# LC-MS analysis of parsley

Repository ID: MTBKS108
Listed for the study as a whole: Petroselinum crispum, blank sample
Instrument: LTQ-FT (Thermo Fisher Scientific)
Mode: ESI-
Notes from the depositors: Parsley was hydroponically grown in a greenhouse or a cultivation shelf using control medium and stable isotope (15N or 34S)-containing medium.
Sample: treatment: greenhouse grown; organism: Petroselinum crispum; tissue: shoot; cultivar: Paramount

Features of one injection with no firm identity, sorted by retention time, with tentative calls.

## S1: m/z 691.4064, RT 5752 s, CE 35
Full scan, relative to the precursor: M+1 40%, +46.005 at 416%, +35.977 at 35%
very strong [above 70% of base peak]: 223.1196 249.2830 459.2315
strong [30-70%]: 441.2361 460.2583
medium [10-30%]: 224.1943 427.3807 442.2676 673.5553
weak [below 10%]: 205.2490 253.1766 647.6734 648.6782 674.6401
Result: Tentative composition C38H59O11-. This scan alone may not settle the call. Some main peaks are unassigned, so the spectrum may be mixed.

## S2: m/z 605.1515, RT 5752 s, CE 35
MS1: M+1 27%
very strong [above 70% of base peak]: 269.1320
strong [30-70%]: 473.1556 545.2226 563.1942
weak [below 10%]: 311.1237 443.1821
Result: Tentative composition C28H29O15-. This scan alone may not settle the call. Some main peaks are unassigned, so the spectrum may be mixed.

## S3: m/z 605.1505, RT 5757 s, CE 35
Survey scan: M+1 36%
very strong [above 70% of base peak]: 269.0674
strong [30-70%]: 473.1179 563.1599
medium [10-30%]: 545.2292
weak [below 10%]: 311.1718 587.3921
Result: Tentative composition C28H29O15-. This scan alone may not settle the call. Some main peaks are unassigned, so the spectrum may be mixed.

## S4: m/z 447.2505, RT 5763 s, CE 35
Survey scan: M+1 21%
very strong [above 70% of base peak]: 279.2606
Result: Tentative composition C22H40O7P-. This scan alone may not settle the call. Some main peaks are unassigned, so the spectrum may be mixed.

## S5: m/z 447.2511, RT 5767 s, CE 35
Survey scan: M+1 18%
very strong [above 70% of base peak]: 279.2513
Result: Tentative composition C22H40O7P-. This scan alone may not settle the call. Some main peaks are unassigned, so the spectrum may be mixed.

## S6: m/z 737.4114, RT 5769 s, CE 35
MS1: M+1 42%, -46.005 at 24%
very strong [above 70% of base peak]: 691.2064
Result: Tentative composition C39H61O13-. Another ion of the same compound would help confirm this. Some main peaks are unassigned, so the spectrum may be mixed.

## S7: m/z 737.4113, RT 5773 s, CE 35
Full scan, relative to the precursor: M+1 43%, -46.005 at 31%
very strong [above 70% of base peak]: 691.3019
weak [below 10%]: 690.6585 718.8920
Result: Tentative composition C39H61O13-. Another ion of the same compound would help confirm this. Some main peaks are unassigned, so the spectrum may be mixed.

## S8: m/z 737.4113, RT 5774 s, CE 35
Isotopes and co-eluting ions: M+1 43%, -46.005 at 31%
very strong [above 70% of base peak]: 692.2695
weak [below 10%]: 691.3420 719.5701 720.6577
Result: Tentative composition C39H61O13-. Another ion of the same compound would help confirm this. Some main peaks are unassigned, so the spectrum may be mixed.

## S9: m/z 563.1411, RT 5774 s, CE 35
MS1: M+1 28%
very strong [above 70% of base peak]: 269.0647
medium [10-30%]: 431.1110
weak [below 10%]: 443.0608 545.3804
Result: Tentative composition C26H27O14-. This scan alone may not settle the call.

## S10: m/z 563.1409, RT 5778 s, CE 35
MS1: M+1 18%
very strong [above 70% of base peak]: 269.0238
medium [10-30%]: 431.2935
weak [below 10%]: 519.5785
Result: Tentative composition C26H27O14-. This scan alone may not settle the call.

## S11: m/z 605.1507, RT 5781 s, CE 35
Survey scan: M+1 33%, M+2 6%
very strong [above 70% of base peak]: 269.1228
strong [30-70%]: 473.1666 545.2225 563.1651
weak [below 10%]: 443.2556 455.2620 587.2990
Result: Tentative composition C28H29O15-. This scan alone may not settle the call. Some main peaks are unassigned, so the spectrum may be mixed.

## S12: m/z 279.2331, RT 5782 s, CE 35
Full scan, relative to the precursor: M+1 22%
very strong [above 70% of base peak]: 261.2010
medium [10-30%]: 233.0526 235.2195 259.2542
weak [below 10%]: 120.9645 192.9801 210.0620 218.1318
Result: Tentative composition C18H31O2-. This scan alone may not settle the call. Some main peaks are unassigned, so the spectrum may be mixed.

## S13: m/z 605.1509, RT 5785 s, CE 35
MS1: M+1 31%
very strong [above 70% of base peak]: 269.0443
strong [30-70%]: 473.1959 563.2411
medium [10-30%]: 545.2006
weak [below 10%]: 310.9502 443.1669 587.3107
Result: Tentative composition C28H29O15-. This scan alone may not settle the call. Some main peaks are unassigned, so the spectrum may be mixed.

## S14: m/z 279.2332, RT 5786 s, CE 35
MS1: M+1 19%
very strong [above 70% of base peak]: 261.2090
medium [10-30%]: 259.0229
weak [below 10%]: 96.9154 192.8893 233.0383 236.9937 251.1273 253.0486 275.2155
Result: Tentative composition C18H31O2-. This scan alone may not settle the call. Some main peaks are unassigned, so the spectrum may be mixed.

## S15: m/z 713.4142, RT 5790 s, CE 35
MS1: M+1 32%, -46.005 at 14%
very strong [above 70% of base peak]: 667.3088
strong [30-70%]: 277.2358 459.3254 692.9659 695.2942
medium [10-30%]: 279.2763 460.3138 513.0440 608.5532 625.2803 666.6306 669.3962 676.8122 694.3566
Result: Tentative composition C37H61O13-. This scan alone may not settle the call. Some main peaks are unassigned, so the spectrum may be mixed.

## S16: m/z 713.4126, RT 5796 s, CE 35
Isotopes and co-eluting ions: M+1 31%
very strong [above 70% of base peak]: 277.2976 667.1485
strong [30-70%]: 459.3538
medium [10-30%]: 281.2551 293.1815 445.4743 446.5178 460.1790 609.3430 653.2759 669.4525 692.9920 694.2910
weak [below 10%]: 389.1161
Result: Tentative composition C37H61O13-. This scan alone may not settle the call. Some main peaks are unassigned, so the spectrum may be mixed.

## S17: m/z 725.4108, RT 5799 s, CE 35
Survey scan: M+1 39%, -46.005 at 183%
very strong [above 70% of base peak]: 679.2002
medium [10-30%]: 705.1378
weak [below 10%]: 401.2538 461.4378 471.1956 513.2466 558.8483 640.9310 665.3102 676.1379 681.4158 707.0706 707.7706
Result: Tentative composition C38H61O13-. Some main peaks are unassigned, so the spectrum may be mixed.

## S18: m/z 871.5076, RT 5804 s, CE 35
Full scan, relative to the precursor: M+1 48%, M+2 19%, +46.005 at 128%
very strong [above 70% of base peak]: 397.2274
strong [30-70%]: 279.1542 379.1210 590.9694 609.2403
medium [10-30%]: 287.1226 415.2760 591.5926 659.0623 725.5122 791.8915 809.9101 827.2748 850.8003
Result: Tentative composition C45H75O16-. This scan alone may not settle the call. Some main peaks are unassigned, so the spectrum may be mixed.

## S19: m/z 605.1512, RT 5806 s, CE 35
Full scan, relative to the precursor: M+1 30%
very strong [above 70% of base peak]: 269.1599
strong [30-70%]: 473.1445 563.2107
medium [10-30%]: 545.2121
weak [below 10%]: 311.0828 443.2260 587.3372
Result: Tentative composition C28H29O15-. This scan alone may not settle the call.

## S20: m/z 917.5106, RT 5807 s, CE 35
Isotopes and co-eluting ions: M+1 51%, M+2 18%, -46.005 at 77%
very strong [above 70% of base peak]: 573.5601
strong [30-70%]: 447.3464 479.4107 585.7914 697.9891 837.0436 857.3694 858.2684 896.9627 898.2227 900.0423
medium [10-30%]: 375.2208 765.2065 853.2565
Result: Tentative composition C46H77O18-. Some main peaks are unassigned, so the spectrum may be mixed.

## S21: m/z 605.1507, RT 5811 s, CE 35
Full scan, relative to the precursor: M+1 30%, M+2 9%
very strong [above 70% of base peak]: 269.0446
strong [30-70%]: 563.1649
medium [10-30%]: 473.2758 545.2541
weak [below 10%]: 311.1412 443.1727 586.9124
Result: Tentative composition C28H29O15-. Some main peaks are unassigned, so the spectrum may be mixed.

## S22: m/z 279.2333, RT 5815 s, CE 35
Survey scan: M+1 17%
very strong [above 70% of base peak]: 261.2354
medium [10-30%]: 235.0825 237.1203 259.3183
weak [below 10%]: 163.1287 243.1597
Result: Tentative composition C18H31O2-. This scan alone may not settle the call. Some main peaks are unassigned, so the spectrum may be mixed.

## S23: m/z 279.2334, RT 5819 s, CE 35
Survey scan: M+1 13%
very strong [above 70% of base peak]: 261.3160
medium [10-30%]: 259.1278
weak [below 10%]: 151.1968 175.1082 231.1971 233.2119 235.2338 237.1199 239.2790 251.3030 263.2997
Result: Tentative composition C18H31O2-. This scan alone may not settle the call. Some main peaks are unassigned, so the spectrum may be mixed.

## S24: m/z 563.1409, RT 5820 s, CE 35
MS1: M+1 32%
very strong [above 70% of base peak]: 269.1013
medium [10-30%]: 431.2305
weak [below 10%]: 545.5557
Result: The ion is C26H27O14-. This scan alone may not settle the call.

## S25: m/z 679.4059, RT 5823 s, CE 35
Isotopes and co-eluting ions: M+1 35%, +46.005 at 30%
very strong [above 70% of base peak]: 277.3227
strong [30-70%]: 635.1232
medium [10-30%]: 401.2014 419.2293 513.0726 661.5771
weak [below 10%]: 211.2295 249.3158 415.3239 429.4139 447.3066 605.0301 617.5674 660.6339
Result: Tentative composition C37H59O11-. Some main peaks are unassigned, so the spectrum may be mixed.

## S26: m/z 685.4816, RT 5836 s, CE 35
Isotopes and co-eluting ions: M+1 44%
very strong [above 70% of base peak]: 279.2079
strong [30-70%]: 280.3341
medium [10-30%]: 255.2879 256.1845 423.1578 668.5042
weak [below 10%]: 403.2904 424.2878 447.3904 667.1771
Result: The ion is C38H70O8P-. This scan alone may not settle the call.

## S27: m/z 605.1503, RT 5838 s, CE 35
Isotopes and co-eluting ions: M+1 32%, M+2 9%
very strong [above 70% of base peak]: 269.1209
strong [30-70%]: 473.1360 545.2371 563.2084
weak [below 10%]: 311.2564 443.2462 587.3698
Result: Tentative composition C28H29O15-. This scan alone may not settle the call. Some main peaks are unassigned, so the spectrum may be mixed.

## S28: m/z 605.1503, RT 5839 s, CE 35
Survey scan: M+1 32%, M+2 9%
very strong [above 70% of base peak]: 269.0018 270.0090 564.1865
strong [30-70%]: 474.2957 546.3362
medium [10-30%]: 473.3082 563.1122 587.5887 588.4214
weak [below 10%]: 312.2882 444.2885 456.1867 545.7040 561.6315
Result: Tentative composition C28H29O15-. This scan alone may not settle the call. Some main peaks are unassigned, so the spectrum may be mixed.

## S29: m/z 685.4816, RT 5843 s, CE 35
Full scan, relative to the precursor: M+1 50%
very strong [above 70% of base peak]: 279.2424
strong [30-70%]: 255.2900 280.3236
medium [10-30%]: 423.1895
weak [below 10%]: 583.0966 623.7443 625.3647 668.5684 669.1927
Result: Tentative composition C38H70O8P-. This scan alone may not settle the call. Some main peaks are unassigned, so the spectrum may be mixed.
